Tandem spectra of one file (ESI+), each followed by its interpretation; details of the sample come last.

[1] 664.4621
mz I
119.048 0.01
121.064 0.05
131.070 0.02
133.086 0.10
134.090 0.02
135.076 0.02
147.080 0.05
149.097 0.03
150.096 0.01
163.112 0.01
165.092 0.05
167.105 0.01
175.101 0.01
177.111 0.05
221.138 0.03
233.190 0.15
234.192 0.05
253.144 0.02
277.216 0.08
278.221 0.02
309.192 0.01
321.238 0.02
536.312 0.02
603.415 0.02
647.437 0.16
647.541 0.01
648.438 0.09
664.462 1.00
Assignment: [M+NH4]+ of C34H62O11; best candidate, uncertain: Oxtoxynol-10, CC(C)(C)CC(C)(C)c1ccc(OCCOCCOCCOCCOCCOCCOCCOCCOCCOCCO)cc1. Likely class: Benzene and substituted derivatives. Confidence 0.59. Elutes at 5.4 min.
Peaks:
664.462: C34H66NO11+ (precursor)
647.437: C34H63O11+
309.192: C14H29O7+
277.216: C18H29O2+
253.144: C14H21O4+
233.190: C16H25O+
221.138: C10H21O5+
177.111: C8H17O4+
165.092: C10H13O2+
163.112: C11H15O+
149.097: C10H13O+
147.080: C10H11O+
133.086: C6H13O3+
131.070: C6H11O3+
Candidates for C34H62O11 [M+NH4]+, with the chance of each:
Oxtoxynol-10, CC(C)(C)CC(C)(C)c1ccc(OCCOCCOCCOCCOCCOCCOCCOCCOCCOCCO)cc1, p=0.59
CCCCCCCCc1ccc(OCCOCCOCCOCCOCCOCCOCCOCCOCCOCCO)cc1, p=0.10
CCCCCC(C)(C)c1ccc(OCCOCCOCCOCCOCCOCCOCCOCCOCCOCCO)cc1, p=0.04
other, p=0.27

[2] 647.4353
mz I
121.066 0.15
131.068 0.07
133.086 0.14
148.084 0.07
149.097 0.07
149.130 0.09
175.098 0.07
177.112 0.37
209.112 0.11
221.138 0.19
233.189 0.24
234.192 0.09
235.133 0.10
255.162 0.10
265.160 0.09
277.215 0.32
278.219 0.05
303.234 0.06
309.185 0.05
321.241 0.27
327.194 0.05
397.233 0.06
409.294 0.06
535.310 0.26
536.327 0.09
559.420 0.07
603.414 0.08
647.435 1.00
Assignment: Tentatively Oxtoxynol-10, CC(C)(C)CC(C)(C)c1ccc(OCCOCCOCCOCCOCCOCCOCCOCCOCCOCCO)cc1 or a related isomer (C34H62O11, [M+H]+). Confidence 0.51. Elutes at 5.4 min.
Peaks:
647.435: C34H63O11+ (precursor)
559.420: C31H59O8+
535.310: C26H47O11+
409.294: C24H41O5+
327.194: C21H27O3+
321.241: C20H33O3+
309.185: C21H25O2+
277.215: C18H29O2+
235.133: C14H19O3+
233.189: C16H25O+
221.138: C10H21O5+
177.112: C8H17O4+
149.097: C10H13O+
133.086: C6H13O3+
121.066: C8H9O+
Candidates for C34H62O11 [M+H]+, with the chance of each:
Oxtoxynol-10, CC(C)(C)CC(C)(C)c1ccc(OCCOCCOCCOCCOCCOCCOCCOCCOCCOCCO)cc1, p=0.36
CCCCCC(C)(C)c1ccc(OCCOCCOCCOCCOCCOCCOCCOCCOCCOCCO)cc1, p=0.06
CCCCCCCCc1ccc(OCCOCCOCCOCCOCCOCCOCCOCCOCCOCCO)cc1, p=0.03
other, p=0.55

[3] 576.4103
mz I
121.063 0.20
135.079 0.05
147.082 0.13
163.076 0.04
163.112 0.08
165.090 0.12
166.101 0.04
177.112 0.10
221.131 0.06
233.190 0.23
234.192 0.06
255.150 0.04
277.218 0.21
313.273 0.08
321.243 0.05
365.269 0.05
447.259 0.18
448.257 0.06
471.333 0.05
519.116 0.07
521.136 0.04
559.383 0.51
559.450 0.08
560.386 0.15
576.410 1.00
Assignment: [M+NH4]+ of C30H54O9; best candidate, uncertain: Anapoe-X-114, CC(C)(C)CC(C)(C)c1ccc(OCCOCCOCCOCCOCCOCCOCCOCCO)cc1. Confidence 0.53. Elutes at 5.4 min.
Peaks:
576.410: C30H58NO9+ (precursor)
559.383: C30H55O9+
471.333: C26H47O7+
448.257: C21H38NO9+
447.259: C22H39O9+
313.273: C19H37O3+
277.218: C18H29O2+
233.190: C16H25O+
221.131: C17H17+
177.112: C8H17O4+
165.090: C10H13O2+
163.112: C11H15O+
163.076: C10H11O2+
Candidates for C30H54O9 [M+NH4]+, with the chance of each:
Anapoe-X-114, CC(C)(C)CC(C)(C)c1ccc(OCCOCCOCCOCCOCCOCCOCCOCCO)cc1, p=0.53
CCCCCCCCc1ccc(OCCOCCOCCOCCOCCOCCOCCOCCO)cc1, p=0.04
other, p=0.43

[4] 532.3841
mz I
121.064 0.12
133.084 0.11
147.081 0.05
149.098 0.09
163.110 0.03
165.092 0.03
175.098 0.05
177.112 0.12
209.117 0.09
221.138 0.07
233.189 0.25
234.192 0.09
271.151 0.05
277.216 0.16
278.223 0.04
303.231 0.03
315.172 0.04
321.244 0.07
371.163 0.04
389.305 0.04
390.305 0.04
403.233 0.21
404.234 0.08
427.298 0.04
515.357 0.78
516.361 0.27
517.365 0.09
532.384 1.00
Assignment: [M+NH4]+ of C28H50O8, probably CC(C)(C)CC(C)(C)c1ccc(OCCOCCOCCOCCOCCOCCOCCO)cc1. Likely class: Benzene and substituted derivatives. Confidence 0.75. Elutes at 5.5 min.
Peaks:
532.384: C28H54NO8+ (precursor)
515.357: C28H51O8+
403.233: C20H35O8+
389.305: C25H41O3+
277.216: C18H29O2+
233.189: C16H25O+
209.117: C12H17O3+
175.098: C8H15O4+
165.092: C10H13O2+
147.081: C10H11O+
121.064: C8H9O+
Candidates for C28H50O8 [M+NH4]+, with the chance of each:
CC(C)(C)CC(C)(C)c1ccc(OCCOCCOCCOCCOCCOCCOCCO)cc1, p=0.75
CCCCCC(C)(C)c1ccc(OCCOCCOCCOCCOCCOCCOCCO)cc1, p=0.04
other, p=0.21

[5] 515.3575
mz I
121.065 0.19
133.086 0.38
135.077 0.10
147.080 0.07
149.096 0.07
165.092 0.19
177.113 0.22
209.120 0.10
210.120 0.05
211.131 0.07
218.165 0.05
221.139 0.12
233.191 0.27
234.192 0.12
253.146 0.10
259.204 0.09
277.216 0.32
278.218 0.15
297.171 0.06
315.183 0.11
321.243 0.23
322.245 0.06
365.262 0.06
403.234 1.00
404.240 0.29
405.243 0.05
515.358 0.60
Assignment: [M+H]+ of C28H50O8; best candidate, uncertain: CC(C)(C)CC(C)(C)c1ccc(OCCOCCOCCOCCOCCOCCOCCO)cc1. Confidence 0.63. Elutes at 5.5 min.
Peaks:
515.358: C28H51O8+ (precursor)
403.234: C20H35O8+
321.243: C20H33O3+
297.171: C16H25O5+
277.216: C18H29O2+
259.204: C18H27O+
233.191: C16H25O+
165.092: C10H13O2+
149.096: C10H13O+
147.080: C10H11O+
121.065: C8H9O+
Candidates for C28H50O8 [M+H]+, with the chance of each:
CC(C)(C)CC(C)(C)c1ccc(OCCOCCOCCOCCOCCOCCOCCO)cc1, p=0.63
other, p=0.37

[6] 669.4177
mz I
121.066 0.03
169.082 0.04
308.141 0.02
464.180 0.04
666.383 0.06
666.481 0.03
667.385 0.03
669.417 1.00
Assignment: Best ion formula, uncertain: C34H62NaO11+. Another ion of the same compound would help confirm this. Elutes at 5.5 min.

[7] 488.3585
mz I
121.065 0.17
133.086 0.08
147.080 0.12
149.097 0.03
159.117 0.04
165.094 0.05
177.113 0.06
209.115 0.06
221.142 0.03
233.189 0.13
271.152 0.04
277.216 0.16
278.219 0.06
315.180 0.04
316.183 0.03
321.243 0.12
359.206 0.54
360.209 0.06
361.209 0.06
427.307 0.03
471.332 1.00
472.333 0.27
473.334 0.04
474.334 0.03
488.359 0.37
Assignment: [M+NH4]+ of C26H46O7, probably CC(C)(C)CC(C)(C)c1ccc(OCCOCCOCCOCCOCCOCCO)cc1. Likely class: Benzene and substituted derivatives. Confidence 0.76. Elutes at 5.5 min.
Peaks:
488.359: C26H50NO7+ (precursor)
471.332: C26H47O7+
359.206: C18H31O7+
271.152: C14H23O5+
233.189: C16H25O+
159.117: C12H15+
147.080: C10H11O+
121.065: C8H9O+
Candidates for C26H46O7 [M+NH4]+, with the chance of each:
CC(C)(C)CC(C)(C)c1ccc(OCCOCCOCCOCCOCCOCCO)cc1, p=0.76
other, p=0.24

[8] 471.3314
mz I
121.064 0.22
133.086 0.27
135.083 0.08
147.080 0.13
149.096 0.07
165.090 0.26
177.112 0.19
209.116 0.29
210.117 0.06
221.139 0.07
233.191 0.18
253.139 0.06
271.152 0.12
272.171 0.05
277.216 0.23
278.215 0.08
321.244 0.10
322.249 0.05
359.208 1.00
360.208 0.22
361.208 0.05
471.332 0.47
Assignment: [M+H]+ of C26H46O7; best candidate, uncertain: CC(C)(C)CC(C)(C)c1ccc(OCCOCCOCCOCCOCCOCCO)cc1. Confidence 0.60. Elutes at 5.5 min.
Peaks:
471.332: C26H47O7+ (precursor)
359.208: C18H31O7+
321.244: C20H33O3+
277.216: C18H29O2+
271.152: C14H23O5+
233.191: C16H25O+
209.116: C12H17O3+
165.090: C10H13O2+
149.096: C10H13O+
147.080: C10H11O+
121.064: C8H9O+
Candidates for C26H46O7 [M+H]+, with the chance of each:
CC(C)(C)CC(C)(C)c1ccc(OCCOCCOCCOCCOCCOCCO)cc1, p=0.60
other, p=0.40

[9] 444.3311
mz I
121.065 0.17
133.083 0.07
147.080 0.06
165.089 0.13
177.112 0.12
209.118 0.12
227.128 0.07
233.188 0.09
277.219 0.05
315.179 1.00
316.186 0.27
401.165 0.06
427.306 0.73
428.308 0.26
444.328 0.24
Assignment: [M+NH4]+ of C24H42O6, probably CC(C)(C)CC(C)(C)c1ccc(OCCOCCOCCOCCOCCO)cc1. Confidence 0.75. Elutes at 5.6 min.
Peaks:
444.328: C24H46NO6+ (precursor)
427.306: C24H43O6+
315.179: C16H27O6+
227.128: C12H19O4+
209.118: C12H17O3+
147.080: C10H11O+
121.065: C8H9O+
Candidates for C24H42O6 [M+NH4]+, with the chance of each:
CC(C)(C)CC(C)(C)c1ccc(OCCOCCOCCOCCOCCO)cc1, p=0.75
CCCCCC(C)(C)c1ccc(OCCOCCOCCOCCOCCO)cc1, p=0.05
other, p=0.20

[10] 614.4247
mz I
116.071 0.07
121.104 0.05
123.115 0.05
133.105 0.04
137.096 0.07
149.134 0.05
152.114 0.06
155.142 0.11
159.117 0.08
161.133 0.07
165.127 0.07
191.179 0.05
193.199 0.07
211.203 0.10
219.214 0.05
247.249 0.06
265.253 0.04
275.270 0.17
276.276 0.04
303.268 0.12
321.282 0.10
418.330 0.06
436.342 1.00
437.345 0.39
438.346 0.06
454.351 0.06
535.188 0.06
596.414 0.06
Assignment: Low-mass fragments fit 161.133 C12H17+, 159.117 C12H15+, 116.071 C5H10NO2+. Elutes at 6.0 min.

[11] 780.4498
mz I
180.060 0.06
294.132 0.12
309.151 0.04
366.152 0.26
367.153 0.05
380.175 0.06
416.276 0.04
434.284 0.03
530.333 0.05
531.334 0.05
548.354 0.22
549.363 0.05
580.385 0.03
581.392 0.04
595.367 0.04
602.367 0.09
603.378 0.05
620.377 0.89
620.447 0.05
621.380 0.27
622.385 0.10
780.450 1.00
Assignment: Best ion formula, uncertain: C39H67NNaO13+. This scan alone may not settle the call. Confidence 0.80. Elutes at 6.3 min.
Peaks:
780.450: C39H67NNaO13+ (precursor)
620.447: C34H63NNaO7+
602.367: C32H53NNaO8+
530.333: C27H48NO9+
416.276: C23H39NNaO4+
Candidates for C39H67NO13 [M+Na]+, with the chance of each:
CCCNC(=O)OCC1(O)OC(C2CC(C)C(C3(CO)CCC(C4(C)CCC5(CC(O)C(C)C(C(C)C(OC)C(C)C(=O)O)O5)O4)O3)O2)C(C)CC1C, p=0.06
CCC1CC(C)C(=O)C=CC(CO)=CC(COC2OC(C)C(O)C(OC)C2OC)C(CC)OC(=O)CC(O)C(C)C1OC1OC(C)CC(N(C)C)C1O, p=0.04
other, p=0.90

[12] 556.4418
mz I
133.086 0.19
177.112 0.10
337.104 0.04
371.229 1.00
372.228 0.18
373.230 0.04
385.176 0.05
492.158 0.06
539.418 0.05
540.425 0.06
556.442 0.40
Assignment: Tentatively Octaethylene glycol monododecyl ether, CCCCCCCCCCCCOCCOCCOCCOCCOCCOCCOCCOCCO or a related isomer (C28H58O9, [M+NH4]+). Likely class: Organooxygen compounds. Confidence 0.68. Elutes at 6.3 min.
Peaks:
556.442: C28H62NO9+ (precursor)
539.418: C28H59O9+
371.229: C16H35O9+
177.112: C8H17O4+
133.086: C6H13O3+
Candidates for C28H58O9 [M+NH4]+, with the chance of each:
Octaethylene glycol monododecyl ether, CCCCCCCCCCCCOCCOCCOCCOCCOCCOCCOCCOCCO, p=0.68
other, p=0.32

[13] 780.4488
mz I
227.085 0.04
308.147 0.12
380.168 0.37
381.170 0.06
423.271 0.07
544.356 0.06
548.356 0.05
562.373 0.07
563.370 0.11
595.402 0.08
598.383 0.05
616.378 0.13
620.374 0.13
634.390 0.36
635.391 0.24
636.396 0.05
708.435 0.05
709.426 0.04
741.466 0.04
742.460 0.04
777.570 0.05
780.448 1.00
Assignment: Best ion formula, uncertain: C39H67NNaO13+. This scan alone may not settle the call. Confidence 0.65. Elutes at 6.4 min.
Peaks:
780.448: C39H67NNaO13+ (precursor)
708.435: C38H62NO11+
620.374: C32H55NNaO9+
563.370: C36H51O5+
227.085: C18H11+

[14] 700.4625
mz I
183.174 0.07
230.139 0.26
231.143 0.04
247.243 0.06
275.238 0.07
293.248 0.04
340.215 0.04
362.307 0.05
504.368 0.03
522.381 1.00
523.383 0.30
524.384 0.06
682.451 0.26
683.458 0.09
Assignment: Candidate ion formulas, none certain: C37H66NO11+, score 0.84. The first would be C37H65NO11 as [M+H]+. If C37H66NO11+: peaks explained: 682.451 C37H64NO10+, 522.381 C30H52NO6+, 362.307 C23H40NO2+, 293.248 C19H33O2+, 275.238 C19H31O+, 247.243 C18H31+, 230.139 C11H20NO4+, 183.174 C12H23O+. Precursor loses H2O to 682.451. Elutes at 6.6 min.

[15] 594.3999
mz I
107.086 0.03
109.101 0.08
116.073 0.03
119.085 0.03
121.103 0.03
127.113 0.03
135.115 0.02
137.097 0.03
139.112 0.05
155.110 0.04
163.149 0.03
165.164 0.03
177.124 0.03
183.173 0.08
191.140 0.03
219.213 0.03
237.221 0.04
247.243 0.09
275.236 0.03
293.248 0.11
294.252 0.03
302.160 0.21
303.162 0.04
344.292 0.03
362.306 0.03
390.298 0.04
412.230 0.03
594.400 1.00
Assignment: Best ion formula, uncertain: C33H56NO8+. Confidence 0.82. Elutes at 6.9 min.
Peaks:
594.400: C33H56NO8+ (precursor)
390.298: C24H40NO3+
362.306: C23H40NO2+
302.160: C14H24NO6+
293.248: C19H33O2+
275.236: C19H31O+
247.243: C18H31+
237.221: C16H29O+
165.164: C12H21+
163.149: C12H19+
139.112: C9H15O+
137.097: C9H13O+
119.085: C9H11+
109.101: C8H13+
107.086: C8H11+

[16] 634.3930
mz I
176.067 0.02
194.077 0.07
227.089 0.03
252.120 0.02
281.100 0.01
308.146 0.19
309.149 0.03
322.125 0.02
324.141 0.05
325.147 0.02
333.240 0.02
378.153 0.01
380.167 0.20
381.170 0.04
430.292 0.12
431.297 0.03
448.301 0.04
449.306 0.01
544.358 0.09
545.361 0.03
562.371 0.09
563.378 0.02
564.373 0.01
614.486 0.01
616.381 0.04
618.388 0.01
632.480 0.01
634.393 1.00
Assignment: Candidate ion formulas, none certain: C30H56N3O11+, score 0.13. Precursor loses H2O to 616.381. Elutes at 6.9 min.

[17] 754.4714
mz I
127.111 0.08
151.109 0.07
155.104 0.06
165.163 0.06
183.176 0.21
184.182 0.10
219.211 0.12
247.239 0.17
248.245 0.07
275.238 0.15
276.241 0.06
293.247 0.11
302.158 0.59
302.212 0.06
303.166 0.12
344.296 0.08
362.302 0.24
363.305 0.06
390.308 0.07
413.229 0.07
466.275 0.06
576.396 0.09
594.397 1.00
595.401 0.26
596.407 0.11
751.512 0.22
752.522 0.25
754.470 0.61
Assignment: Low-mass fragments fit 165.163 C12H21+. Elutes at 6.9 min.

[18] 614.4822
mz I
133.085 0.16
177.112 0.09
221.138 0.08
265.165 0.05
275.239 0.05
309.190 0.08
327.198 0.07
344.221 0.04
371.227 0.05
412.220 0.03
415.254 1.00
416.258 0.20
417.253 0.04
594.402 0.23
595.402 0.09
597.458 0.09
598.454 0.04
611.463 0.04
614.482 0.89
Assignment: C31H68NO10+; most likely C31H64O10 as [M+NH4]+. No structure assigned. Confidence 0.81. Elutes at 7.0 min.
Peaks:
614.482: C31H68NO10+ (precursor)
597.458: C31H65O10+
415.254: C18H39O10+
371.227: C16H35O9+
309.190: C14H29O7+
275.239: C19H31O+
265.165: C12H25O6+
221.138: C10H21O5+
177.112: C8H17O4+
Candidates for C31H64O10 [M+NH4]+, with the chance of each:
CCCCCCCCCCCCCOCCOCCOCCOCCOCCOCCOCCOCCOCCO, p=0.05
CCCCCCCC(CCCCC)OCCOCCOCCOCCOCCOCCOCCOCCOCCO, p=0.05
CCCCCCCCCCCC(C)OCCOCCOCCOCCOCCOCCOCCOCCOCCO (in silico), p=0.03
other, p=0.87

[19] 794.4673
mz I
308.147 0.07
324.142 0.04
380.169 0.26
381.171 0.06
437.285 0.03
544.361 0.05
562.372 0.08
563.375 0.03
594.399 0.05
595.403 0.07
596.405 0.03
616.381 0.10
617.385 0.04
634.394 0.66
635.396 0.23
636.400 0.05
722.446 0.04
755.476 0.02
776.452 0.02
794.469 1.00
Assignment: C40H69NNaO13+; most likely C40H69NO13 as [M+Na]+. No structure assigned. Confidence 0.72. Elutes at 7.0 min.
Peaks:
794.469: C40H69NNaO13+ (precursor)
616.381: C33H55NNaO8+
437.285: C23H42NaO6+
308.147: C14H23NNaO5+

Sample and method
Species: Cyanobacteria
MS platform: maXis
Title: Cyanobacteria Plate 32 33 34
Accession: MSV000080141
